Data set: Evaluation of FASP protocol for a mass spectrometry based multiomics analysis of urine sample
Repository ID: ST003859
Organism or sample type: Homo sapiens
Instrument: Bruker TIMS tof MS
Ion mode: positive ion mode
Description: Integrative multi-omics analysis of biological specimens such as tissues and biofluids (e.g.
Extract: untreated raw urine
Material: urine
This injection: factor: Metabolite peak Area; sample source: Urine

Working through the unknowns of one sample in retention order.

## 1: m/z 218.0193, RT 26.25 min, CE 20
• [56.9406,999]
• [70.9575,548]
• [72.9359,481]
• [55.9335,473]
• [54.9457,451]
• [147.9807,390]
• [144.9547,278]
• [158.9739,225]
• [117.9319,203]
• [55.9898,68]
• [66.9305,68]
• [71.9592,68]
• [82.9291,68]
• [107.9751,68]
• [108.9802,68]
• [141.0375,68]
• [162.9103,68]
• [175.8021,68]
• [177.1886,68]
Likely inorganic or metal-containing ion. (p = 0.65)

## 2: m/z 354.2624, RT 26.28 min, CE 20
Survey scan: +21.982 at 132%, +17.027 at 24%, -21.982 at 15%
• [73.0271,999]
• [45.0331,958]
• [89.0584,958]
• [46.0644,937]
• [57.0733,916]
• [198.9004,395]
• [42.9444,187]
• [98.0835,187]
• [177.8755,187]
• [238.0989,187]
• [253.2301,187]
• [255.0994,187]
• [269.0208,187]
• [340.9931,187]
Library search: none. Ranked ion formulas (unconfirmed): C20H36NO4+, score 0.41. Low-mass fragments fit 89.0584 C4H9O2+, 73.0271 C3H5O2+, 46.0644 C2H8N+, 45.0331 C2H5O+.

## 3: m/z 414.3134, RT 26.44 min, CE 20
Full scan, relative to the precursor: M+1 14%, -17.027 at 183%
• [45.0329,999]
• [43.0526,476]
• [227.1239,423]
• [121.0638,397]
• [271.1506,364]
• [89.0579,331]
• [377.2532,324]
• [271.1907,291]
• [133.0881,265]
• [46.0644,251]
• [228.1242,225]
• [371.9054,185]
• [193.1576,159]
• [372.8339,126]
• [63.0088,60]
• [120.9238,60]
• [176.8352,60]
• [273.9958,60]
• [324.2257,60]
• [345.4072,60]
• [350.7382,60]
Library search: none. No confident formula. Low-mass fragments fit 89.0579 C4H9O2+, 46.0644 C2H8N+, 45.0329 C2H5O+, 43.0526 C3H7+.

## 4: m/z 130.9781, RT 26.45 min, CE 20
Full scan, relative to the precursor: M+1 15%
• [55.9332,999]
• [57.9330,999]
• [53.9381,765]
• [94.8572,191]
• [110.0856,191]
Likely inorganic or metal-containing ion. (p = 0.65)

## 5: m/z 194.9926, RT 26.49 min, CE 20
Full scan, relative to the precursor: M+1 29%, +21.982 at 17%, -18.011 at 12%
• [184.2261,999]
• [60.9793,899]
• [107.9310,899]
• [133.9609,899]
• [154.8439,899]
Likely inorganic or metal-containing ion. (p = 0.65)

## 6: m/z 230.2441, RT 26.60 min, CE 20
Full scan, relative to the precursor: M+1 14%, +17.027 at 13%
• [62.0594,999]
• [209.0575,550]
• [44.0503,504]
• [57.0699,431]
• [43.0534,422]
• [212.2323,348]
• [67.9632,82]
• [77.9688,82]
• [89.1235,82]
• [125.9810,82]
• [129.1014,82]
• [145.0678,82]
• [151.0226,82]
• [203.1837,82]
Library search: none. No confident formula. Mass differences fit H2O to 212.2323.

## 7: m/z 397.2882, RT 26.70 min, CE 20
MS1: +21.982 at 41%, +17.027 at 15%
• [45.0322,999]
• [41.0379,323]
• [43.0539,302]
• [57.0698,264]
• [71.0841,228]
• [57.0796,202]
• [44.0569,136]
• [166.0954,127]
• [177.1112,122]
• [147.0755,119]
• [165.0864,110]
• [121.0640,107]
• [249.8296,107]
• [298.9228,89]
Ion formula probably C23H41O5+. A better scan would help confirm this. (p = 0.70).
Fragment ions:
  m/z 41.0379 C3H5+
  m/z 43.0539 C3H7+
  m/z 45.0322 C2H5O+
  m/z 57.0698 C4H9+
  m/z 71.0841 C5H11+
  m/z 121.0640 C8H9O+

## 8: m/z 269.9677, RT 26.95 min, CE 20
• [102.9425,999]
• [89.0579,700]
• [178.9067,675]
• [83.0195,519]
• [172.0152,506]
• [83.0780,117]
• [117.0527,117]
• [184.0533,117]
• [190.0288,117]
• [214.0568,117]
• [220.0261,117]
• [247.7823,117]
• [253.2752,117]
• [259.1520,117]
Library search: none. No confident formula. Mass differences fit C3H9NO2 to 178.9067. The spectrum may be mixed.

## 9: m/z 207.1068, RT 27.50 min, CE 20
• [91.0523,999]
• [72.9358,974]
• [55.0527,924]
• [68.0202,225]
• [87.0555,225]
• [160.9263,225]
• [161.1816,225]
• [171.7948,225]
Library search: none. No confident formula. Low-mass fragments fit 87.0555 C3H7N2O+, 55.0527 C4H7+. The spectrum may be mixed.

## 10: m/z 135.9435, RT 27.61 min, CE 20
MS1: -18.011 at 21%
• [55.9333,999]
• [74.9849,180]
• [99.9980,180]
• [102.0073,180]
Likely inorganic or metal-containing ion. (p = 0.65)

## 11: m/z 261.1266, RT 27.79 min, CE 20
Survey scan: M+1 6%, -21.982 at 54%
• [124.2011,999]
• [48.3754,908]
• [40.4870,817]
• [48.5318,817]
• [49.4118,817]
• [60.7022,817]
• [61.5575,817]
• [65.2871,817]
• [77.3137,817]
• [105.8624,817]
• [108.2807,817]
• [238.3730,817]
Ion formula probably C10H22NaO6+. Another ion of the same compound would help confirm this. Some main peaks are unassigned, so the spectrum may be mixed.

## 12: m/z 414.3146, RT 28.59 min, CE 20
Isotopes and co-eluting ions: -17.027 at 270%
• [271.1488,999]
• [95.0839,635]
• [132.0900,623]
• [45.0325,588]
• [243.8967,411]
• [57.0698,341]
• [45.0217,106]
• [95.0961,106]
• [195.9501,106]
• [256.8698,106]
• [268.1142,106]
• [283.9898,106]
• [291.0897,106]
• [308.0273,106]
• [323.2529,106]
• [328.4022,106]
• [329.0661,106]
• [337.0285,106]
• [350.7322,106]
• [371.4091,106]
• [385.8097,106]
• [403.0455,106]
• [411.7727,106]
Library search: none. No confident formula. Mass differences fit C3H9NO2 to 323.2529. Low-mass fragments fit 57.0698 C4H9+, 45.0325 C2H5O+.

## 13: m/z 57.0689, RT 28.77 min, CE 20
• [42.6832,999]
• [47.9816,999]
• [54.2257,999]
Ion formula probably C4H9+. May be an in-source fragment. The spectrum may be mixed.

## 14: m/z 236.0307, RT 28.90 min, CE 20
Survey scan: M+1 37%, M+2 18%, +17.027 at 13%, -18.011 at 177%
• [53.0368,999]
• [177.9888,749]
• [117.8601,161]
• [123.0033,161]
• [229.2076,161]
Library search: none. No confident formula.

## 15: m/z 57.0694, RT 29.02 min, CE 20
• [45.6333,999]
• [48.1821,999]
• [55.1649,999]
Ion formula probably C4H9+. May be an in-source fragment. Some main peaks are unassigned, so the spectrum may be mixed.

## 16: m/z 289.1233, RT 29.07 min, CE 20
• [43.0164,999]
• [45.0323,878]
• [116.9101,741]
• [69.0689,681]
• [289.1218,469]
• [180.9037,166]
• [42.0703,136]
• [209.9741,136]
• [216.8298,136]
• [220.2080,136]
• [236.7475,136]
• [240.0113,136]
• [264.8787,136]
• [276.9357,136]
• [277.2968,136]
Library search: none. No confident formula. Low-mass fragments fit 69.0689 C5H9+, 45.0323 C2H5O+, 43.0164 C2H3O+.
